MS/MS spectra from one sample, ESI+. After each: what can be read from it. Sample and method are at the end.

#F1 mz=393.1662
weak [below 10%]	315.130; 319.128 [C19H20NaO3+ loss of C3H6O2]; 333.106; 333.144 [C20H22NaO3+ loss of C2H4O2]; 343.128; 347.122; 347.159 [C21H24NaO3+ loss of CH2O2]; 348.138; 361.101; 375.115; 375.193
medium [10-30%]	361.139 [C21H22NaO4+ loss of CH4O]; 375.155 [C22H24NaO4+ loss of H2O]
very strong [above 70% of base peak]	393.165 [C22H26NaO5+ (precursor)]
Annotation: Best ion formula, uncertain: C22H26NaO5+. This scan alone may not settle the call. RT 204 s.

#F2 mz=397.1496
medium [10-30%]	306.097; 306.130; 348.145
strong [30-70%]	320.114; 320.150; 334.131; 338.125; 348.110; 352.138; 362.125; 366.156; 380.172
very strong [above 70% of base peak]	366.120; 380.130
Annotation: Reads as metal adduct ion. This scan alone may not settle the call. RT 204 s.

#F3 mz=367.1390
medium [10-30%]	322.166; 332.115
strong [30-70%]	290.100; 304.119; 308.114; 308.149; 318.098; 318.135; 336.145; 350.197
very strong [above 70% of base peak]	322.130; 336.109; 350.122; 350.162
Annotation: Best ion formula, uncertain: C18H23O8+. This scan alone may not settle the call. RT 206 s.

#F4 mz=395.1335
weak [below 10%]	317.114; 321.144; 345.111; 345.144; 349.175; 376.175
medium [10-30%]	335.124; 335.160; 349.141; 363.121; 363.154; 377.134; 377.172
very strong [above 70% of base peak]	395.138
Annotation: Best ion formula, uncertain: C19H23O9+. This scan alone may not settle the call. RT 211 s.

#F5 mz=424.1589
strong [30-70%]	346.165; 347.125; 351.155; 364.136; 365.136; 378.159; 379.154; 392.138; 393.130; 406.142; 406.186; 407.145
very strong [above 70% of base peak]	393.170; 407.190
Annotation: Best ion formula, uncertain: C20H26NO9+. RT 213 s.

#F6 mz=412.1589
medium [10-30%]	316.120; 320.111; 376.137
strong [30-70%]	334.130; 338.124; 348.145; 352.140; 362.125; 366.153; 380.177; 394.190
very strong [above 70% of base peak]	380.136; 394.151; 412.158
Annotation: Best ion formula, uncertain: C19H26NO9+. Another ion of the same compound would help confirm this. RT 222 s.

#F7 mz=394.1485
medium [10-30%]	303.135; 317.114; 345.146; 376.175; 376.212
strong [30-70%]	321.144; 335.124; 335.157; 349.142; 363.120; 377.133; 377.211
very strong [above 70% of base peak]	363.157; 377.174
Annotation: No confident match or formula. RT 224 s.

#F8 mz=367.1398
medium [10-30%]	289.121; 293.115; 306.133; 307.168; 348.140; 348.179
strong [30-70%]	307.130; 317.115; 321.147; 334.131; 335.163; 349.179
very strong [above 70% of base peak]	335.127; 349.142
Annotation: Reads as metal adduct ion. RT 225 s.

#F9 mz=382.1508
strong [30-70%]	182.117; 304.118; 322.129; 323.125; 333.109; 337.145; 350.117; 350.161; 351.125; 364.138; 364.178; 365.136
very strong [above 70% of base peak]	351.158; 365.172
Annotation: Precursor loses C2H4O2 to 322.129. RT 226 s.

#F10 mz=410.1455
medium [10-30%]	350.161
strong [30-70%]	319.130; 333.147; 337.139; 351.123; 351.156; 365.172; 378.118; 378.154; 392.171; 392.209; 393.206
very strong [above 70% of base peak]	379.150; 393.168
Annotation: Precursor loses CH4O to 378.118. RT 227 s.

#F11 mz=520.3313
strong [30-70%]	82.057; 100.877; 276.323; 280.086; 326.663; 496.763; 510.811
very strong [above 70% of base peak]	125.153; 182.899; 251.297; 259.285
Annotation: Best ion formula, uncertain: C22H50NO12+. This scan alone may not settle the call. RT 228 s.

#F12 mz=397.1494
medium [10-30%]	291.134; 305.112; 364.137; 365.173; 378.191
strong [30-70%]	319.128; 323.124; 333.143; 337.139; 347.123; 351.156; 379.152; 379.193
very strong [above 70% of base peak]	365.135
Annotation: Reads as metal adduct ion. RT 230 s.

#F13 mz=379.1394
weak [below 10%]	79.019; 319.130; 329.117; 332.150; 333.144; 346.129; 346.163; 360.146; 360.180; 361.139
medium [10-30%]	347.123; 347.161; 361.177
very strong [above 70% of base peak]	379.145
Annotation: Best ion formula, uncertain: C19H23O8+. This scan alone may not settle the call. RT 233 s.

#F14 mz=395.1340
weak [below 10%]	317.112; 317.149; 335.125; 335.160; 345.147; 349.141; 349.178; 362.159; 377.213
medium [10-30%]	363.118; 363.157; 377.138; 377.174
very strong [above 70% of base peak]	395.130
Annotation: Best ion formula, uncertain: C19H23O9+. This scan alone may not settle the call. RT 233 s.

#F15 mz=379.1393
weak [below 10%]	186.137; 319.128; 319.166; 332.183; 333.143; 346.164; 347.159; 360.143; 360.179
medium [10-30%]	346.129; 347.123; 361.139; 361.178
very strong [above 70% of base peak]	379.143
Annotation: Best ion formula, uncertain: C19H23O8+. This scan alone may not settle the call. RT 234 s.

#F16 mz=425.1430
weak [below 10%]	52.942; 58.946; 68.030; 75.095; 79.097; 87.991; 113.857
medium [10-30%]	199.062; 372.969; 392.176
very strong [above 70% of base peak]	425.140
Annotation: Best ion formula, uncertain: C20H25O10+. This scan alone may not settle the call. RT 241 s.

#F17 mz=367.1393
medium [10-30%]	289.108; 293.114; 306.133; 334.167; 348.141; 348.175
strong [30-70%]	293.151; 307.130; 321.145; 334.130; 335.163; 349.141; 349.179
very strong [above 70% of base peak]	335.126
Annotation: Reads as metal adduct ion. RT 241 s.

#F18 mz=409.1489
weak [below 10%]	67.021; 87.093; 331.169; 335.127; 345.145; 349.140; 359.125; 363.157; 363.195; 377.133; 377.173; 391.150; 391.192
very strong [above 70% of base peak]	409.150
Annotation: The ion is C20H25O9+. This scan alone may not settle the call. RT 258 s.

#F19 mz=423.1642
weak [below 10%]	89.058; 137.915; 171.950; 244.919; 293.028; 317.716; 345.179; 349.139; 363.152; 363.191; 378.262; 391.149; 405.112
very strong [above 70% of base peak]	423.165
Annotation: Best ion formula, uncertain: C21H27O9+. This scan alone may not settle the call. RT 262 s.

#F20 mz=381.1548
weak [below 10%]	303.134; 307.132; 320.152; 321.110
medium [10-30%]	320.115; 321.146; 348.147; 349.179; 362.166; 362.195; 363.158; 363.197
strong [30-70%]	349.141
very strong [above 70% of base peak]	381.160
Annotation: The ion is C19H25O8+. This scan alone may not settle the call. RT 263 s.

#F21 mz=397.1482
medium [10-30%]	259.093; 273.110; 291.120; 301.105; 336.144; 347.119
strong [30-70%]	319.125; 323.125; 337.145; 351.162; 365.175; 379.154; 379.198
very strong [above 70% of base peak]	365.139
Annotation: Best ion formula, uncertain: C19H25O9+. This scan alone may not settle the call. RT 267 s.

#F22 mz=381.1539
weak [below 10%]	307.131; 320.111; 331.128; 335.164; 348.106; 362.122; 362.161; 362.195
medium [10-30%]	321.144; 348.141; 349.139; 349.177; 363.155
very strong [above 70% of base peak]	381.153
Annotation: The ion is C19H25O8+. This scan alone may not settle the call. RT 273 s.

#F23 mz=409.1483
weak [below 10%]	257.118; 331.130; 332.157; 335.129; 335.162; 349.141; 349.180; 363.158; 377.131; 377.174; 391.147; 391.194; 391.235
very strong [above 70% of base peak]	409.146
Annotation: The ion is C20H25O9+. This scan alone may not settle the call. RT 273 s.

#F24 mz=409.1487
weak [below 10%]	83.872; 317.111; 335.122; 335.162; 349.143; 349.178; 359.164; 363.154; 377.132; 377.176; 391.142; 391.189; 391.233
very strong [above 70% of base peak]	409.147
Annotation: The ion is C20H25O9+. This scan alone may not settle the call. RT 274 s.

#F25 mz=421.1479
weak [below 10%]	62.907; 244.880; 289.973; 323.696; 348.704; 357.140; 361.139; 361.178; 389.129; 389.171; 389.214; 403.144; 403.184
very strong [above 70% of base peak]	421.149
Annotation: Best ion formula, uncertain: C21H25O9+. This scan alone may not settle the call. RT 276 s.

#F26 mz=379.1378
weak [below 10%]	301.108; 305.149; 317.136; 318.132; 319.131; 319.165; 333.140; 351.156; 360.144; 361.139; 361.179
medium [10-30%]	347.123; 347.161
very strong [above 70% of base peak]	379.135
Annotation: The ion is C19H23O8+. This scan alone may not settle the call. RT 279 s.

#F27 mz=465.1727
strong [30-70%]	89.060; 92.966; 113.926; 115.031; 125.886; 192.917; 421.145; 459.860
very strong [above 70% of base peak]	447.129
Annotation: Best ion formula, uncertain: C23H29O10+. This scan alone may not settle the call. RT 280 s.

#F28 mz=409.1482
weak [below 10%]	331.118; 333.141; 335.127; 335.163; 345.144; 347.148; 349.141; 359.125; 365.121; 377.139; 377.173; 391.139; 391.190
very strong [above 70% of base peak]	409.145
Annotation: The ion is C20H25O9+. This scan alone may not settle the call. RT 285 s.

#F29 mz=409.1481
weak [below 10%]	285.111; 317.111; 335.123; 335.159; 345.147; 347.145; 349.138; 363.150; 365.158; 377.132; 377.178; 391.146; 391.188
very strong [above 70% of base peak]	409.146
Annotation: The ion is C20H25O9+. This scan alone may not settle the call. RT 286 s.

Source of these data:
Source given for the study: environmental samples
Instrument: Q Exactive
Study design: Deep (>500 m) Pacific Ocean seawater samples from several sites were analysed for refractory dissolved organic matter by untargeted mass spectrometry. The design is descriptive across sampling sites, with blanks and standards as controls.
Material: deep seawater dissolved organic matter
Setting: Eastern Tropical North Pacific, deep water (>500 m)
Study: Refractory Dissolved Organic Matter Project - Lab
Keywords: dissolved organic matter
Repository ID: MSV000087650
